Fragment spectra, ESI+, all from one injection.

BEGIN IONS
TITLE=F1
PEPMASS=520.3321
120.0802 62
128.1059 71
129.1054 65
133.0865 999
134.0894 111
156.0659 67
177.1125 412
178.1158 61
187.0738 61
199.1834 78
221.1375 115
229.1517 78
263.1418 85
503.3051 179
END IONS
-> Likely undecaethylene glycol, OCCOCCOCCOCCOCCOCCOCCOCCOCCOCCOCCO (C22H46O12, [M+NH4]+). Estimated probability 0.83. tR 3.1 min.
Chance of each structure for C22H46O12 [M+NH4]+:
- undecaethylene glycol, OCCOCCOCCOCCOCCOCCOCCOCCOCCOCCOCCO: 0.83
- other: 0.17
Annotated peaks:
- m/z 503.3051 C22H47O12+ (loss of NH3)
- m/z 263.1418 C19H19O+
- m/z 221.1375 C10H21O5+
- m/z 177.1125 C8H17O4+
- m/z 156.0659 C7H10NO3+
- m/z 133.0865 C6H13O3+

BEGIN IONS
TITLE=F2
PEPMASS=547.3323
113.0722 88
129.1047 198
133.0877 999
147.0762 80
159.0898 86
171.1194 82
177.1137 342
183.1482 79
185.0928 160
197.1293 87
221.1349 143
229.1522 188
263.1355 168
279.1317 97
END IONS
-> Tentative composition C28H51O8S+. This spectrum alone may not be enough to confirm it. Estimated probability 0.56. tR 3.1 min.
Annotated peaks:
- m/z 171.1194 C10H19S+

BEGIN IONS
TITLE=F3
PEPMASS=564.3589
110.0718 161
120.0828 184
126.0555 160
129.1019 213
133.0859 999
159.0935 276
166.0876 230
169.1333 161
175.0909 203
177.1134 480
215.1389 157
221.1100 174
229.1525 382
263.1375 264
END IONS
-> Tentative composition C24H54NO13+. Estimated probability 0.58. tR 3.2 min.
Annotated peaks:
- m/z 177.1134 C8H17O4+
- m/z 166.0876 C9H12NO2+
- m/z 133.0859 C6H13O3+

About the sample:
Instrument: maXis
Study design: Bacillus subtilis EA-CB0015 morphotype strains (ML, S, T, and the combined MLDT) were compared with the wild type. Intracellular and extracellular methanol-water extracts were profiled by LC-MS/MS to see how metabolite profiles differ between morphotypes.
Run type: blank
Dataset: Morphotypes of Bacillus subtilis EA-CB0015
